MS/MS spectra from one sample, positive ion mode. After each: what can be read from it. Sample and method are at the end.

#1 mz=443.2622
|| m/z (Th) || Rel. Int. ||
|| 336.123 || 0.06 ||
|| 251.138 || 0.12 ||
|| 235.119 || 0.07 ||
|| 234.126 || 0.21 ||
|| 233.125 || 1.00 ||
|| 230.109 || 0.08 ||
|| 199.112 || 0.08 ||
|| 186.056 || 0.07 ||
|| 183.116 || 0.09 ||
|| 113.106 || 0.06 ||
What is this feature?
Tentative composition C22H36N4NaO4+. This spectrum alone may not be enough to confirm it. Observed at 2.9 min.
Fragment ions: 199.112: C14H15O+; 186.056: C11H8NO2+; 183.116: C14H15+; 113.106: C6H13N2+

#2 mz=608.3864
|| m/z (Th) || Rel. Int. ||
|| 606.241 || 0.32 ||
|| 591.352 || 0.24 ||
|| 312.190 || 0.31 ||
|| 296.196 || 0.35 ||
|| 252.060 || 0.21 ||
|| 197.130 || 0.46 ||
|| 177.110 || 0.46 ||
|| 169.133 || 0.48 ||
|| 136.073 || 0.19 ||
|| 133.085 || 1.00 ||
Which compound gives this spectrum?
Tentative composition C26H58NO14+. This scan alone may not settle the call. Much of the strong signal is not assigned to this ion. Observed at 3.3 min.

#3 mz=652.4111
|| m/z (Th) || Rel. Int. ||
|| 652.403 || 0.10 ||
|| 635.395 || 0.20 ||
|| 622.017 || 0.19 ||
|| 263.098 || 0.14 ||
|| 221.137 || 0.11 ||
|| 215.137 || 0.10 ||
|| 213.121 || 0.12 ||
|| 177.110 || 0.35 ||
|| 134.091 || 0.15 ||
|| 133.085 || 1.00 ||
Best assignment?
Likely HO-PEG14-OH, OCCOCCOCCOCCOCCOCCOCCOCCOCCOCCOCCOCCOCCOCCO (C28H58O15, [M+NH4]+). Observed at 3.3 min.
Fragment ions: 221.137: C10H21O5+ (piece *CCOCCOCCOCCOCCO); 133.085: C6H13O3+ (piece *CCOCCOCCO)
Possible structures for C28H58O15 [M+NH4]+ (probability): HO-PEG14-OH, OCCOCCOCCOCCOCCOCCOCCOCCOCCOCCOCCOCCOCCOCCO: 83%; none of these: 17%

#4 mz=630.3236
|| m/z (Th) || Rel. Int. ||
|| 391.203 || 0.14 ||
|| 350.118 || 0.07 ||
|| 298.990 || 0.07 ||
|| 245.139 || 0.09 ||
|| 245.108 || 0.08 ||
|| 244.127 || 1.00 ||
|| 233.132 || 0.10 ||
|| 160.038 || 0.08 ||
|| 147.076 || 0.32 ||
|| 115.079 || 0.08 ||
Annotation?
Ion C30H44N7O8+, likely [M+H]+ of C30H43N7O8; structure open. Likely class: Polypeptides. This scan alone may not settle the call. Observed at 2.7 min.
Fragment ions: 350.118: C13H16N7O5+; 233.132: C18H17+; 160.038: C9H6NO2+; 147.076: C5H11N2O3+
Possible structures for C30H43N7O8 [M+H]+ (probability): NCCCCC(NC(=O)C1CCC(=O)N1)C(=O)NC(Cc1ccccc1)C(=O)N1CCCC1C(=O)NC(CCC(N)=O)C(=O)O (in silico): 21%; none of these: 79%

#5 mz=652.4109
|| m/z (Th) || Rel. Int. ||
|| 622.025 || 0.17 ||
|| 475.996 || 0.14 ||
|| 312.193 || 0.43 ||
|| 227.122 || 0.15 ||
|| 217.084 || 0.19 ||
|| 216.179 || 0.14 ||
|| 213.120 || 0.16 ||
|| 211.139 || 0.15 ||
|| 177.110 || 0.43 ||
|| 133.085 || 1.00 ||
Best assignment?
Ion formula C28H62NO15+; adduct and structure open. This scan alone may not settle the call. Much of the strong signal is not assigned to this ion. Observed at 3.3 min.

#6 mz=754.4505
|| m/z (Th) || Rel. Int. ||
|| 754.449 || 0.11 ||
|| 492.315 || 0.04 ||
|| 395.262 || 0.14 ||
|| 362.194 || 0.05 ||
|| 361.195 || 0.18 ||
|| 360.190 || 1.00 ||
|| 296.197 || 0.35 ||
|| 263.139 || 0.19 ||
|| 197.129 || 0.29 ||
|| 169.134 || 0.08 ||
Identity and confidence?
Ion C39H60N7O8+, likely [M+H]+ of C39H59N7O8; structure open. Likely class: Polypeptides. Observed at 3.7 min.
Fragment ions: 754.449: C39H60N7O8+ (precursor); 296.197: C15H26N3O3+; 263.139: C14H19N2O3+; 197.129: C10H17N2O2+; 169.134: C9H17N2O+
Possible structures for C39H59N7O8 [M+H]+ (probability): CC(C)C(N)C(=O)N1CCCC1C(=O)NC(C(=O)NC(C(=O)N1CCCC1C(=O)N1CCCC1C(=O)NC(Cc1ccccc1)C(=O)O)C(C)C)C(C)C (in silico): 12%; none of these: 88%

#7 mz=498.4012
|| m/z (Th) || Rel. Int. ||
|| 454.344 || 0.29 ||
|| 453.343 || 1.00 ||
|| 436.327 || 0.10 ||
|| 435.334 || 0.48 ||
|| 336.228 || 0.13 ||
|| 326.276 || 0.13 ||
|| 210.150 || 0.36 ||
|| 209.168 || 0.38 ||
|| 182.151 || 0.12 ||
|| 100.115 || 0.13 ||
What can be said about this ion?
Tentative composition C25H56NO8+. This spectrum alone may not be enough to confirm it. Observed at 3.2 min.
Fragment ions: 453.343: C23H49O8+ (loss of C2H7N); 436.327: C22H46NO7+ (loss of C3H10O); 435.334: C23H47O7+ (loss of C2H9NO); 210.150: C12H20NO2+

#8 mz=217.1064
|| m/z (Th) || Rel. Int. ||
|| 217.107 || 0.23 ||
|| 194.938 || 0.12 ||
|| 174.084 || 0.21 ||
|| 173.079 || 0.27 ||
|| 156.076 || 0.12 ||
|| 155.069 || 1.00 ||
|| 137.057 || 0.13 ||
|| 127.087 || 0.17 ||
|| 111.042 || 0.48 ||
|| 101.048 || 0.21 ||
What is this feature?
Tentative composition C10H17O5+. This spectrum alone may not be enough to confirm it. Much of the strong signal is not assigned to this ion. Observed at 2.9 min.

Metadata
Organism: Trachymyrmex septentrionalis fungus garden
Acquired on: maXis
Method: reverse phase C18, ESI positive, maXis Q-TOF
Extract: dichloromethane-methanol 2:1
Material: fungus garden
Latitude and longitude as deposited: 34.92 N, 79.35 W
Project: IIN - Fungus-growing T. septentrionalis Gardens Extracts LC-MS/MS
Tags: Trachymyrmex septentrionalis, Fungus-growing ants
